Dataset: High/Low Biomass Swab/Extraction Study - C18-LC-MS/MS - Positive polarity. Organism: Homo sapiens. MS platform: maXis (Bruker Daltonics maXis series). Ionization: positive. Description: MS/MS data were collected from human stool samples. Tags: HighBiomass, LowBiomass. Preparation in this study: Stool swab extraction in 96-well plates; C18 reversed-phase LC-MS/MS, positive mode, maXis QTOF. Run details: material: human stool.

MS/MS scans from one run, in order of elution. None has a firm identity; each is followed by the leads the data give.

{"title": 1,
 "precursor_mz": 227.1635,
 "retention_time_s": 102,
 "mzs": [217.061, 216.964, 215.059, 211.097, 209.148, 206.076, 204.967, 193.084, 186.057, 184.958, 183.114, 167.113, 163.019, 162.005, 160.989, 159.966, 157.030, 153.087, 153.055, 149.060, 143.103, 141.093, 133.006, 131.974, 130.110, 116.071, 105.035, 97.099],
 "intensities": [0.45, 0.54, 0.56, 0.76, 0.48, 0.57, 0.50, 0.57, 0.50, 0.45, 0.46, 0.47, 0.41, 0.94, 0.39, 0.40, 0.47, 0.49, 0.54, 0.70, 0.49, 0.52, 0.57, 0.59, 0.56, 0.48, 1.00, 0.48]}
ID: Tentative composition C13H23O3+. A better scan would help confirm this. Much of the strong signal is not assigned to this ion.

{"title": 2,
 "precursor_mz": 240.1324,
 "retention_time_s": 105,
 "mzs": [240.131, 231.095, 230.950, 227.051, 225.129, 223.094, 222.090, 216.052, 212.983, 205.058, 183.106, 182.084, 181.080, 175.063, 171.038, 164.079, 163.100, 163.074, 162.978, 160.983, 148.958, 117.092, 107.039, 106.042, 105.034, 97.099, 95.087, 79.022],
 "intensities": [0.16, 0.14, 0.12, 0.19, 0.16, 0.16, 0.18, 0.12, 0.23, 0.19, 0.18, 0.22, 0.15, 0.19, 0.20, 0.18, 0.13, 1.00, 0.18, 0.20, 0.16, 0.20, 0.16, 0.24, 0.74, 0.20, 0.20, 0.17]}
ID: Tentative composition C13H19O4+. The selected precursor is its M+1 isotope peak.

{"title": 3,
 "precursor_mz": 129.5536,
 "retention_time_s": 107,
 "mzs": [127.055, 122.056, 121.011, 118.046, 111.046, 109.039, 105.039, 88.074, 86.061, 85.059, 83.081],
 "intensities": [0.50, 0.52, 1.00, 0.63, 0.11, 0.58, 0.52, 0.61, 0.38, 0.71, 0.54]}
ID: No confident formula. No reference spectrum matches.

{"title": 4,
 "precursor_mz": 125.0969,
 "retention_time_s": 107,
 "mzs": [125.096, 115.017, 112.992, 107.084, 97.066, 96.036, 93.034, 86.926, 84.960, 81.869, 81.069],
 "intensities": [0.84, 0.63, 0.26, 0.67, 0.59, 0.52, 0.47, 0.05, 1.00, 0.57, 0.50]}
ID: Composition C8H13O+; not identified further. A better scan would help confirm this.

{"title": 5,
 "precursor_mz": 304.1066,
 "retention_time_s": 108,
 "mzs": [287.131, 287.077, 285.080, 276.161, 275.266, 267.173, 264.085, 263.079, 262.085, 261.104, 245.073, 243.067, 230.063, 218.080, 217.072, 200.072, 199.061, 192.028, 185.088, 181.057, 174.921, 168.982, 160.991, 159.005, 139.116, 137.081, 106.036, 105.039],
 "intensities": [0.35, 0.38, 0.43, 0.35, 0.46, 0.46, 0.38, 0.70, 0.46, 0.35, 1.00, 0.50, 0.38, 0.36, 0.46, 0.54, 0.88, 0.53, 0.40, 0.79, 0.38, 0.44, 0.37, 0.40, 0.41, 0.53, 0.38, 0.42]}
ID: No confident formula. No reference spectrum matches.

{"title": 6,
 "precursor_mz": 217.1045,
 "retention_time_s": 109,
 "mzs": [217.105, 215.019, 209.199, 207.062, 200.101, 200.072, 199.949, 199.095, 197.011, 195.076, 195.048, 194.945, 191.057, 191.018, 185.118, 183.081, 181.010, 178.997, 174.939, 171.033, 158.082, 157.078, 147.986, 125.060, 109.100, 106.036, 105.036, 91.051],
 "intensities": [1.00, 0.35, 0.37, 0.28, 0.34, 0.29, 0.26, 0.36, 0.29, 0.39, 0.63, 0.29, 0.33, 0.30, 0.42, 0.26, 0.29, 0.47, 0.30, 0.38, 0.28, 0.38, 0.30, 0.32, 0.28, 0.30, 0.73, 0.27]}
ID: Precursor loses H2O to 199.095. No confident formula. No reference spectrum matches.

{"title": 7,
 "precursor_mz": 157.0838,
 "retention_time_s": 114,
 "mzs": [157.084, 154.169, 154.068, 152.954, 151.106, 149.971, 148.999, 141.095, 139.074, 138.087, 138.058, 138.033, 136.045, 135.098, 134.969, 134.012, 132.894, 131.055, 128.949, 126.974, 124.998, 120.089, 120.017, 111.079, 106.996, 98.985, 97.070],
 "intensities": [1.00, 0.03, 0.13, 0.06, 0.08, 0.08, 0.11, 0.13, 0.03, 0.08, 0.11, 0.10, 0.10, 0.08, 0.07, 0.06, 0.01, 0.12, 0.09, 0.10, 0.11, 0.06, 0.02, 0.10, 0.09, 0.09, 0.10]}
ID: Tentative composition C6H14NaO3+. This ion alone may not settle the call.

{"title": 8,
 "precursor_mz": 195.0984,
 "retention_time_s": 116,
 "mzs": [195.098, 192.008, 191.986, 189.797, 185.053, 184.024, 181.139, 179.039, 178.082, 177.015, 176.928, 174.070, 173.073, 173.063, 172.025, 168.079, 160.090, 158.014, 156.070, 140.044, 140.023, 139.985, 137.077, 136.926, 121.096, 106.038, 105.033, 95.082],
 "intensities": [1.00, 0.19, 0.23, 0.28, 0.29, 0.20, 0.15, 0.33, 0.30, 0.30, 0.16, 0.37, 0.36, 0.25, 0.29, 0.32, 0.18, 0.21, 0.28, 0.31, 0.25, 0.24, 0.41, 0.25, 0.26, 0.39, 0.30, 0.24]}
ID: Fragments with one fitting formula: 140.044 C5H6N3O2+. No confident formula. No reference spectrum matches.

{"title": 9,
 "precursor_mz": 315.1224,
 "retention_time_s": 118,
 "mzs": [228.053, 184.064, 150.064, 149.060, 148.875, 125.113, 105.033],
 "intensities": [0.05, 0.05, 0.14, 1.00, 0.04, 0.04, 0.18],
 "label": ["", "", "", "C9H9O2+ (loss of C9H10O3)", "", "", "C7H5O+"]}
ID: Tentatively Diethylene glycol dibenzoate, O=C(OCCOCCOC(=O)c1ccccc1)c1ccccc1 (C18H18O5, [M+H]+). A better scan would help confirm this.
Chance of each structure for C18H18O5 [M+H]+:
0.59 Diethylene glycol dibenzoate, O=C(OCCOCCOC(=O)c1ccccc1)c1ccccc1
0.41 not listed

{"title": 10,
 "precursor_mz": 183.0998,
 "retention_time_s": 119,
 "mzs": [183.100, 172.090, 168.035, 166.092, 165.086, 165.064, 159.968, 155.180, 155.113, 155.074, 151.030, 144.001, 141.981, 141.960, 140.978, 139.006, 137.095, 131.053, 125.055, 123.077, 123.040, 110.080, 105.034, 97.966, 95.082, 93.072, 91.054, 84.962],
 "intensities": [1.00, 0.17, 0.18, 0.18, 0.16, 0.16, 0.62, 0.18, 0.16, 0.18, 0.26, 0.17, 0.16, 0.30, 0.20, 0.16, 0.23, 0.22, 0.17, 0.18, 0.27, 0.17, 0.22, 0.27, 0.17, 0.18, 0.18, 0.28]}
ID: Precursor loses C2H4O2 to 123.077. Fragments with one fitting formula: 91.054 C7H7+. Often a marker: 91.054 (benzyl or tropylium); isomers are possible. No confident formula. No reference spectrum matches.

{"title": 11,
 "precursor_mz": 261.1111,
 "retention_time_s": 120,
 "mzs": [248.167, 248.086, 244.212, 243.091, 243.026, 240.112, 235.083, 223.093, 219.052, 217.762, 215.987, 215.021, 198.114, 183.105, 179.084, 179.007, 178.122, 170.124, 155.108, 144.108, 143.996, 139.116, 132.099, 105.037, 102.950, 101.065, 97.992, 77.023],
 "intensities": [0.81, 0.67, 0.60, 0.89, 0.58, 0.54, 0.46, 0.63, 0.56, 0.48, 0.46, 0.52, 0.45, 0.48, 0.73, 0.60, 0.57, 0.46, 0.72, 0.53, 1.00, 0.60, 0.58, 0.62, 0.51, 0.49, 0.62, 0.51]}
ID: Tentative composition C13H18NaO4+. This ion alone may not settle the call.

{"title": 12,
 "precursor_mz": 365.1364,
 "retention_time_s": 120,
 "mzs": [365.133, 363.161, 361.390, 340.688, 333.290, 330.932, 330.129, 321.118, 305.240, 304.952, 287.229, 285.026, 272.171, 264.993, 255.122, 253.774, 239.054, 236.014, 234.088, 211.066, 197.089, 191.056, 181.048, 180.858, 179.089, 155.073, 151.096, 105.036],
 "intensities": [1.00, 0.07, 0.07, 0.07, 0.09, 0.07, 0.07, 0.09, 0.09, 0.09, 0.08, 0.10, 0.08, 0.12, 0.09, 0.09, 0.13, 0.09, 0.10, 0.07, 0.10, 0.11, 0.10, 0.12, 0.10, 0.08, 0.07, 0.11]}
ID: Composition C20H22NaO5+; not identified further. This ion alone may not settle the call.

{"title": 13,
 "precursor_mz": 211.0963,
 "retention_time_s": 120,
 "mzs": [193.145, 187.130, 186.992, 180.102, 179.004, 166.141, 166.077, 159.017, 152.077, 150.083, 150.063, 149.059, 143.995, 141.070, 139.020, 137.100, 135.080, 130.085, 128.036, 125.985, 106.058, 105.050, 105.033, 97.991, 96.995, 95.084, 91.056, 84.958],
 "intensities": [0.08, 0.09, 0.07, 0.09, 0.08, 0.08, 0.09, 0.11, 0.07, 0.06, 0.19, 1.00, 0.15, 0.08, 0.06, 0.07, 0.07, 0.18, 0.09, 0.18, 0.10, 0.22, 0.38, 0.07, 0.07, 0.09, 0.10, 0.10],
 "label": ["", "", "", "", "", "", "", "", "", "", "", "C9H9O2+ (loss of C2H6O2)", "", "", "", "", "C9H11O+ (loss of C2H4O3)", "", "", "", "", "", "C7H5O+ (loss of C4H10O3)", "", "", "", "", ""]}
ID: Tentative composition C11H15O4+.
Chance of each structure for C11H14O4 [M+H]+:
0.29 2-(2-Hydroxyethoxy)ethyl benzoate, O=C(OCCOCCO)c1ccccc1
0.71 not listed

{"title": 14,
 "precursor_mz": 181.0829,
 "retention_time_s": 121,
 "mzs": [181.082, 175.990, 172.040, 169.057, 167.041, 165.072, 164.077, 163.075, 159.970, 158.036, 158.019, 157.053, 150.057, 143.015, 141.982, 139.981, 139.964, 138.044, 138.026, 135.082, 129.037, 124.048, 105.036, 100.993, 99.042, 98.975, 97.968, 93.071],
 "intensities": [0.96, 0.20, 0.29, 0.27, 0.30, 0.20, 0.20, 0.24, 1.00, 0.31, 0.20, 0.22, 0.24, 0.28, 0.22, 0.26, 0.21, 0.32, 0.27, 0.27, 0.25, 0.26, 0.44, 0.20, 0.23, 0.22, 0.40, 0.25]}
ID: Tentative composition C8H14NaO3+. This ion alone may not settle the call. Much of the strong signal is not assigned to this ion.

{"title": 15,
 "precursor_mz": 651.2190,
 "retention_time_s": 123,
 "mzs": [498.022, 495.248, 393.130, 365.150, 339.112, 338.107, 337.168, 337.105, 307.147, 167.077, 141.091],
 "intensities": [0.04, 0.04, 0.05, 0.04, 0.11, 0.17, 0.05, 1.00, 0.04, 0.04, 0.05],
 "label": ["", "", "", "", "", "", "", "", "", "", "C8H13O2+"]}
ID: Tentatively Diethylene glycol dibenzoate, O=C(OCCOCCOC(=O)c1ccccc1)c1ccccc1 (C18H18O5, [2M+Na]+). This ion alone may not settle the call.

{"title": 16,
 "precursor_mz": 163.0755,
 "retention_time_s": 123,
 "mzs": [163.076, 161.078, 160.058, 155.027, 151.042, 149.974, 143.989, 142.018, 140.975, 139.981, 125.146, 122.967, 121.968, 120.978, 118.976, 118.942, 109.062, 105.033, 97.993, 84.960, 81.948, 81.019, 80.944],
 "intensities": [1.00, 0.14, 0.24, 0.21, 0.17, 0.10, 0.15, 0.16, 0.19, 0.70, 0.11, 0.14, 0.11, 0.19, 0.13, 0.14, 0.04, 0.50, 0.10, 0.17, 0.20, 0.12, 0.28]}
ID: Tentative composition C10H11O2+. A better scan would help confirm this. Much of the strong signal is not assigned to this ion.

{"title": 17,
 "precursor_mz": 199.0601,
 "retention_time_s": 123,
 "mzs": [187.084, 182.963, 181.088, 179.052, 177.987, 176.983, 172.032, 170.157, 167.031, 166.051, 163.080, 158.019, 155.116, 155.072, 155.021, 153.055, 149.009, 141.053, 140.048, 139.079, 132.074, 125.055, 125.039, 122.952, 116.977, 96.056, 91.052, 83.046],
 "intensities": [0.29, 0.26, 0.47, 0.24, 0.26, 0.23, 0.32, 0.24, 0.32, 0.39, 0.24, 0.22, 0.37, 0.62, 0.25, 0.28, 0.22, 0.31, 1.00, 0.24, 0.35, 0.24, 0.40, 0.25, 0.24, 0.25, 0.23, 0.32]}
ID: Tentative composition C9H11O5+. Much of the strong signal is not assigned to this ion.

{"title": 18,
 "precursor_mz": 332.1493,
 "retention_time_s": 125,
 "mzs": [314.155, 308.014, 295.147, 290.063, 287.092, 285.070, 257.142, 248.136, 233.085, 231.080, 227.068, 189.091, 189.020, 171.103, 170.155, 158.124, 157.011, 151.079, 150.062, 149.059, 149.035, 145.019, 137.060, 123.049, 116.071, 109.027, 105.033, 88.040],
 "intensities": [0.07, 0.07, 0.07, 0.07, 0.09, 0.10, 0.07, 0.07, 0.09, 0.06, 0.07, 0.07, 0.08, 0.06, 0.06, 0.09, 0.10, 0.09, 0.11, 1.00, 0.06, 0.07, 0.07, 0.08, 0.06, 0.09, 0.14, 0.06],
 "label": ["", "", "", "", "C16H15O5+ (loss of C2H7N)", "", "", "", "", "C17H11O+ (loss of CH11NO4)", "C14H11O3+ (loss of C4H11NO2)", "C12H13O2+ (loss of C6H9NO3)", "", "C9H15O3+ (loss of C9H7NO2)", "", "", "", "", "", "C9H9O2+ (loss of C9H13NO3)", "", "", "C8H9O2+ (loss of C10H13NO3)", "", "C5H10NO2+", "", "C7H5O+", "C3H6NO2+"]}
ID: Tentative composition C18H22NO5+.

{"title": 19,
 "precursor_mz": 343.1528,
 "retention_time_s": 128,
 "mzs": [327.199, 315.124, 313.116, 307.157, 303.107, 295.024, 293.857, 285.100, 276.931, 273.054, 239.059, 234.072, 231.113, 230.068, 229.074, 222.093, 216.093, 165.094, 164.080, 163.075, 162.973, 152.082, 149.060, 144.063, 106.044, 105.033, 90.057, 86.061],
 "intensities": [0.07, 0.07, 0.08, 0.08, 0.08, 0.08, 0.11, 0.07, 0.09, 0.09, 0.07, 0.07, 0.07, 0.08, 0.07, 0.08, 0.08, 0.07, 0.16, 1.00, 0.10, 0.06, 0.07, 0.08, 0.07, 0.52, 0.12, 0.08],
 "label": ["", "C18H19O5+ (loss of C2H4)", "", "", "", "", "", "", "", "", "", "", "", "", "", "", "", "", "", "C10H11O2+ (loss of C10H12O3)", "", "", "C9H9O2+ (loss of C11H14O3)", "", "", "C7H5O+", "", ""]}
ID: [M+H]+ of C20H22O5; probably Di(propylene glycol) dibenzoate, CC(COCC(C)OC(=O)c1ccccc1)OC(=O)c1ccccc1 or a near isomer. Likely class: Benzene and substituted derivatives.
Chance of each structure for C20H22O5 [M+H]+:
0.43 Di(propylene glycol) dibenzoate, CC(COCC(C)OC(=O)c1ccccc1)OC(=O)c1ccccc1
0.17 2-(2-benzoyloxypropoxy)propyl benzoate, CC(COC(=O)c1ccccc1)OCC(C)OC(=O)c1ccccc1
0.07 3-(3-benzoyloxypropoxy)propyl benzoate, O=C(OCCCOCCCOC(=O)c1ccccc1)c1ccccc1
0.33 not listed
